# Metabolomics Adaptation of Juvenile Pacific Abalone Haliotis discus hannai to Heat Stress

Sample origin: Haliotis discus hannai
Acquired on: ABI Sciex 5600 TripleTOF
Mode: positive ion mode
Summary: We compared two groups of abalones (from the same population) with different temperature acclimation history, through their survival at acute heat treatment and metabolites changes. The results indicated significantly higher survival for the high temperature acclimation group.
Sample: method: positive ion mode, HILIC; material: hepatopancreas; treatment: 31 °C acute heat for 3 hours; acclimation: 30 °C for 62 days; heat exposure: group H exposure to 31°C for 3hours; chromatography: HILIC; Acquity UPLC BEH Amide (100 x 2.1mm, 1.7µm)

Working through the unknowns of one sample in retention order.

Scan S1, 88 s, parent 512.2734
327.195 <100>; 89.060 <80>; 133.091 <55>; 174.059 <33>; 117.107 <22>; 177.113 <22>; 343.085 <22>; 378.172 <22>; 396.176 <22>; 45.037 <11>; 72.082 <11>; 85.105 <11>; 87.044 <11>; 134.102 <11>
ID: Low-mass fragments fit 89.060 C4H9O2+, 87.044 C4H7O2+, 72.082 C4H10N+. Formula: undetermined. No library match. The spectrum may be mixed.

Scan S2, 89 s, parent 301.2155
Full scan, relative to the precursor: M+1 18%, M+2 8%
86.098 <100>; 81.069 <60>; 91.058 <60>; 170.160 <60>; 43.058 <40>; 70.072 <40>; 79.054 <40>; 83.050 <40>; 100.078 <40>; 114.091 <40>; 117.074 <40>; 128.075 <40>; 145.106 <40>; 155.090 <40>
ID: The ion is C20H29O2+. Another ion of the same compound would help confirm this. Much of the strong signal is not assigned to this ion.

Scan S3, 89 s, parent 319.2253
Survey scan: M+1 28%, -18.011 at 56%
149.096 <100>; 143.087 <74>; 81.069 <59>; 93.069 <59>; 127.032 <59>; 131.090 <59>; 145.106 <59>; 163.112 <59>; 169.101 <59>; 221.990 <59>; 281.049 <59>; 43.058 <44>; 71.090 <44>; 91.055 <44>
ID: The ion is C20H31O3+.

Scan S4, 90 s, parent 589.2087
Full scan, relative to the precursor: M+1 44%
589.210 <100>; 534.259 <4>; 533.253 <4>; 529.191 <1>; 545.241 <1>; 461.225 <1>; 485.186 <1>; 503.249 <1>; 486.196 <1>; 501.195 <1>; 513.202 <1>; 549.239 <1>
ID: Precursor loses C2H4O2 to 529.191. Tentative formulas, best first: C32H36F2KN2O2S+, score 0.11; C29H37F3KN2O3S+, score 0.10. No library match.

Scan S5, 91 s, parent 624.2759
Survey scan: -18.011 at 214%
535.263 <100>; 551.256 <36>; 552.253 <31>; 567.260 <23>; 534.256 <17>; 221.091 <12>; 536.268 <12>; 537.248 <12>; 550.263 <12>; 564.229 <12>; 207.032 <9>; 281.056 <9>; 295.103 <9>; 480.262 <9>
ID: Formula: undetermined. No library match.

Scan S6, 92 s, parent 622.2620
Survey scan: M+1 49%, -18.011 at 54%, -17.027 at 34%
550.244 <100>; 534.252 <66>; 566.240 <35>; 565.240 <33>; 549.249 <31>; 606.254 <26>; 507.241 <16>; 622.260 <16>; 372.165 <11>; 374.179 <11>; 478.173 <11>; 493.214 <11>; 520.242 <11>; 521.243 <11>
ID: Tentative formulas, best first: C27H45NO13P+, score 0.12. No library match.

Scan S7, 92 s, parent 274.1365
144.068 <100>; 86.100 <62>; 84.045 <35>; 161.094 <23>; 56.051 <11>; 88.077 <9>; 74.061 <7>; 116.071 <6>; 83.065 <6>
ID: Low-mass fragments fit 116.071 C5H10NO2+, 88.077 C4H10NO+, 74.061 C3H8NO+, 56.051 C3H6N+. Formula: undetermined. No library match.

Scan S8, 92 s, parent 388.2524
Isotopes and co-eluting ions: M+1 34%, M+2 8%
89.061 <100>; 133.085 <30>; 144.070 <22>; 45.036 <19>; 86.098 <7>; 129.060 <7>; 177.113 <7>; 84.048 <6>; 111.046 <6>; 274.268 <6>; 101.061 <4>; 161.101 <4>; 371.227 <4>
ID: Tentatively Octaethylene glycol, OCCOCCOCCOCCOCCOCCOCCOCCO or a related isomer (C16H34O9, [M+NH4]+). The call may need more than this one scan.
Chance of each structure for C16H34O9 [M+NH4]+: 0.39 Octaethylene glycol, OCCOCCOCCOCCOCCOCCOCCOCCO; 0.61 other
Fragment ions: 89.061: C4H9O2+; 101.061: C5H9O2+; 111.046: C6H7O2+; 177.113: C8H17O4+; 371.227: C16H35O9+ loss of NH3

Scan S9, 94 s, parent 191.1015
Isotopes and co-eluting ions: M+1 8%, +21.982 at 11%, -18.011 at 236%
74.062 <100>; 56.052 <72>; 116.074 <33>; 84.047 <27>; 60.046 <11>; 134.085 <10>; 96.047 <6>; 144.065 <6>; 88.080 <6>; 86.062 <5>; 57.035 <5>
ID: Tentative composition C7H15N2O4+. This scan alone may not settle the call. Much of the strong signal is not assigned to this ion.

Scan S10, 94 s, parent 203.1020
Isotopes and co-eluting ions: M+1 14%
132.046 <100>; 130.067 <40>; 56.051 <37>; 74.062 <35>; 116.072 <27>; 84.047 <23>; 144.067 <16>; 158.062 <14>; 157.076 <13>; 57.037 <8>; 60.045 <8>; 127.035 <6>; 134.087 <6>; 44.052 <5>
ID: Ion C8H15N2O4+, likely [M+H-H2O]+ of C8H16N2O5; structure open. Another ion of the same compound would help confirm this.
Fragment ions: 56.051: C3H6N+; 60.045: C2H6NO+; 116.072: C5H10NO2+ loss of C3H5NO2; 132.046: C8H6NO+ loss of H9NO3; 144.067: C6H10NO3+ loss of C2H5NO

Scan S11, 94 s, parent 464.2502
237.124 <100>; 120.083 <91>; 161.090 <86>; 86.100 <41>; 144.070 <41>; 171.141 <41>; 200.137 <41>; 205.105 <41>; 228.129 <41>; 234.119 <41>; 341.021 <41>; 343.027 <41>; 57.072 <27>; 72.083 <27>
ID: Low-mass fragments fit 171.141 C10H19O2+, 72.083 C4H10N+. Formula: undetermined. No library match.

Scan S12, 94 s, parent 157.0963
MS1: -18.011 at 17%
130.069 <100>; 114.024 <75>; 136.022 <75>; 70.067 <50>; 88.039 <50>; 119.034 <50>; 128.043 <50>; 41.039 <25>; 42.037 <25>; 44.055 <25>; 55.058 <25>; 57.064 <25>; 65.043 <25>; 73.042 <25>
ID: Low-mass fragments fit 88.039 C3H6NO2+, 41.039 C3H5+. Formula: undetermined. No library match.

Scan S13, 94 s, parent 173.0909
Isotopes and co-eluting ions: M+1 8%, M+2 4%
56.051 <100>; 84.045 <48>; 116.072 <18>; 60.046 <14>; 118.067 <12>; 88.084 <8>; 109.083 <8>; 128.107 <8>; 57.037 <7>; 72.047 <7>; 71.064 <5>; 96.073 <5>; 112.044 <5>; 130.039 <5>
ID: Tentative formulas, best first: C7H13N2O3+, score 0.28. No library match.

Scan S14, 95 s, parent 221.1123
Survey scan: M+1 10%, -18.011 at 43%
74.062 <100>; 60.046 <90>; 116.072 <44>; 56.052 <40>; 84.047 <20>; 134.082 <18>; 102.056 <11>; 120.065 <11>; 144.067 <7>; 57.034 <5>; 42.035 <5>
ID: Ion C8H17N2O5+, likely [M+H]+ of C8H16N2O5; structure open. Much of the strong signal is not assigned to this ion.

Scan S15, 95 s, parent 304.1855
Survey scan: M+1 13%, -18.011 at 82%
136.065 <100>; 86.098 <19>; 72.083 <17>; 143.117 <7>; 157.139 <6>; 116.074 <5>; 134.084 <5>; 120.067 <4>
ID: Tentative composition C13H26N3O5+. The call may need more than this one scan.
Fragment ions: 72.083: C4H10N+; 86.098: C5H12N+; 120.067: C4H10NO3+; 134.084: C5H12NO3+
